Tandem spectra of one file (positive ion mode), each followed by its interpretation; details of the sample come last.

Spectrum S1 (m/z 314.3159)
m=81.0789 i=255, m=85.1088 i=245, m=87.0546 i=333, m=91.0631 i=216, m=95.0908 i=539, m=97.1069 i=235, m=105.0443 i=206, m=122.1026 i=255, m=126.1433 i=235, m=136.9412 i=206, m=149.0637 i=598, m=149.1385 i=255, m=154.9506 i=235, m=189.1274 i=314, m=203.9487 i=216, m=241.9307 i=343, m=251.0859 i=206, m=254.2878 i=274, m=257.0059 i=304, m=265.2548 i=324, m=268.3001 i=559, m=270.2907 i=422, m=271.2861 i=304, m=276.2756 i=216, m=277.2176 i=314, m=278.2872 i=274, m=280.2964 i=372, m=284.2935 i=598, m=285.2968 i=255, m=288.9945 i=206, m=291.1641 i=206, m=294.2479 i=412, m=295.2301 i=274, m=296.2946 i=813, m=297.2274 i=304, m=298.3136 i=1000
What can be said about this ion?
Fragments with one fitting formula: 87.0546 C3H7N2O+. Eluted at 362 s.

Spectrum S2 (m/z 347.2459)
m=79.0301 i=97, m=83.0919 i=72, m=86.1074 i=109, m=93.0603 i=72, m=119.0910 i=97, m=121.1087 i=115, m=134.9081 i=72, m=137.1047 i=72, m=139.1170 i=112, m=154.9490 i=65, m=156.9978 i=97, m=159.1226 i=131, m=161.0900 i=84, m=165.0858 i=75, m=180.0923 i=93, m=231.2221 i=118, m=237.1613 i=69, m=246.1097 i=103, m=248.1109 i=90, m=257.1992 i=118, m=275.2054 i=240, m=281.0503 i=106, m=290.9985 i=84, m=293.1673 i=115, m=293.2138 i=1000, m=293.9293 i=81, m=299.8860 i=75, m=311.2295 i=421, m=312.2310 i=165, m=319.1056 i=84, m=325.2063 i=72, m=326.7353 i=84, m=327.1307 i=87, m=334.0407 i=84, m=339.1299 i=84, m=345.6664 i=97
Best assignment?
Ion formula probably C18H35O6+. This scan alone may not settle the call. Eluted at 235 s.

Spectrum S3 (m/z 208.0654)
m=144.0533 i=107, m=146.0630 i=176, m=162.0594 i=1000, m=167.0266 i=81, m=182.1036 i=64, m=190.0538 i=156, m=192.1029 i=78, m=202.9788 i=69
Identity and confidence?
Tentative formulas, best first: C7H14NO4S+, score 0.62. Top candidate: [M+H]+ of C7H13NO4S. If C7H14NO4S+: peaks explained: 190.0538 C7H12NO3S+, 162.0594 C6H12NO2S+, 146.0630 C6H12NOS+. Mass differences fit H2O to 190.0538, CH2O2 to 162.0594. Eluted at 42 s.

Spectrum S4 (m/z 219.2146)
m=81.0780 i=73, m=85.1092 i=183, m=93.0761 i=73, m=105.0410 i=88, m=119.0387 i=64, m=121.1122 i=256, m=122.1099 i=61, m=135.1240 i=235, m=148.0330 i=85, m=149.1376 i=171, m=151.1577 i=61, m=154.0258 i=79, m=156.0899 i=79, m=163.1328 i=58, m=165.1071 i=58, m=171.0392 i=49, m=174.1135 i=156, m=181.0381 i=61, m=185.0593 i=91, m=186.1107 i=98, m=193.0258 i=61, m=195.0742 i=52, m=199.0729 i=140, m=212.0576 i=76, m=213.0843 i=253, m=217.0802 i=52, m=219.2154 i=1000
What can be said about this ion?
No confident match or formula. Eluted at 339 s.

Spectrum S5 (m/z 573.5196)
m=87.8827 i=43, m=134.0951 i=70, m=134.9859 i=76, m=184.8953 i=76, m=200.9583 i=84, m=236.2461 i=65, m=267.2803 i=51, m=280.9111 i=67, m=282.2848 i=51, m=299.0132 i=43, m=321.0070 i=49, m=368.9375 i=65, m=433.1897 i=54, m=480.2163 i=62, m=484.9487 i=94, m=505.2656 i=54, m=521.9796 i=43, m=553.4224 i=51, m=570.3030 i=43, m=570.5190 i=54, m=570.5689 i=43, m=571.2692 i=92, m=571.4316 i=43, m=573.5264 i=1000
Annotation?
Ion formula probably C36H70NaO3+. Another ion of the same compound would help confirm this. Eluted at 623 s.

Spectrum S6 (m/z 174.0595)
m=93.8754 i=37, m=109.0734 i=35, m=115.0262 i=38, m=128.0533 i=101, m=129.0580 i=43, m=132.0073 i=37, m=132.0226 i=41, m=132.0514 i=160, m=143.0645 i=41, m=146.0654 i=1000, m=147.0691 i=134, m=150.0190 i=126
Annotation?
Ion formula probably C7H12NO2S+. This scan alone may not settle the call. Eluted at 128 s.

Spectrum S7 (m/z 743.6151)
m=87.0513 i=53, m=135.0638 i=68, m=161.1378 i=47, m=173.1395 i=47, m=201.1665 i=46, m=206.1018 i=44, m=234.9781 i=49, m=279.2390 i=42, m=283.2526 i=49, m=317.1966 i=46 <C16H29O6+>, m=323.2068 i=85, m=323.2574 i=1000, m=324.2612 i=241, m=325.2369 i=72, m=325.2696 i=47 <C18H38NaO3+>, m=357.2079 i=44, m=357.2756 i=40, m=359.9663 i=44, m=375.2442 i=76, m=406.1971 i=47, m=413.2113 i=47, m=441.2780 i=127, m=443.1242 i=61, m=443.1580 i=57, m=445.1638 i=65, m=445.7512 i=53, m=446.2632 i=78, m=504.2659 i=42, m=509.1399 i=44, m=522.2819 i=47, m=599.3280 i=55, m=639.4893 i=99, m=695.5541 i=46, m=725.8400 i=57, m=726.4103 i=55, m=743.6257 i=63
What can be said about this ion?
Ion formula probably C45H84NaO6+. Another ion of the same compound would help confirm this. Confidence 0.81. Eluted at 381 s.

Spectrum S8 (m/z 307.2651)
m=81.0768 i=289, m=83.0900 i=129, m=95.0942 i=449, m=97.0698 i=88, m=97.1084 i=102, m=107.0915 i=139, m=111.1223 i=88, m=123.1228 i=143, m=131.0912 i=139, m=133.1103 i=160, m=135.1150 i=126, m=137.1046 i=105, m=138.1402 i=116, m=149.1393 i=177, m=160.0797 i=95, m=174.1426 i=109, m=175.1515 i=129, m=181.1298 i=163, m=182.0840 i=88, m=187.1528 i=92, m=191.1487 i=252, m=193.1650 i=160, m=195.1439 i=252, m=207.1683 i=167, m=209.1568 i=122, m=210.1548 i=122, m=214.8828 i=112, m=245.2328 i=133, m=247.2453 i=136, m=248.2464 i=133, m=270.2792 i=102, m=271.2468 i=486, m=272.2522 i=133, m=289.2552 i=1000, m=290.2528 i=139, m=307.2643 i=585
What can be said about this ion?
Ion formula probably C20H35O2+. Much of the strong signal is not assigned to this ion. Eluted at 450 s.

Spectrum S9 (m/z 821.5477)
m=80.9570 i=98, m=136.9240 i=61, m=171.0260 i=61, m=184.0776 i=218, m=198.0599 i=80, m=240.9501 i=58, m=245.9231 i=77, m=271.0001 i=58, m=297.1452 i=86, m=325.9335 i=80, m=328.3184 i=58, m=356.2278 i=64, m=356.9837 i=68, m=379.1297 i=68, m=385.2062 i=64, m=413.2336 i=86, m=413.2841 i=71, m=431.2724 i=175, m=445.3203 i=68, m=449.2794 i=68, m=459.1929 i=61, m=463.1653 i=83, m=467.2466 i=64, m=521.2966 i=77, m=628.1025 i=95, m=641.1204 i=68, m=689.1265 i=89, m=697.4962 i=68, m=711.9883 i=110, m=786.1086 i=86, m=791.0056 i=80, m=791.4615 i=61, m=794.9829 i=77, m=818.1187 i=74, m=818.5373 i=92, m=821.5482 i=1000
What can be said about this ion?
Ion formula probably C48H78NaO9+. This scan alone may not settle the call. Eluted at 393 s.

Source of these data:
Organism or sample type: Homo sapiens
Instrument: impact
Study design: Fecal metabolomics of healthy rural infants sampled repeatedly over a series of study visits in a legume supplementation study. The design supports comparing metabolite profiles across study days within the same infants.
Sample metadata: method: C18 reverse phase, ESI positive, Maxis Impact HD; clinical group: healthy; extract: ethanol-water (9:1); time: day 6; material: feces
Study: Malawi Legume Study
Tags: Stool, metabolomics
MassIVE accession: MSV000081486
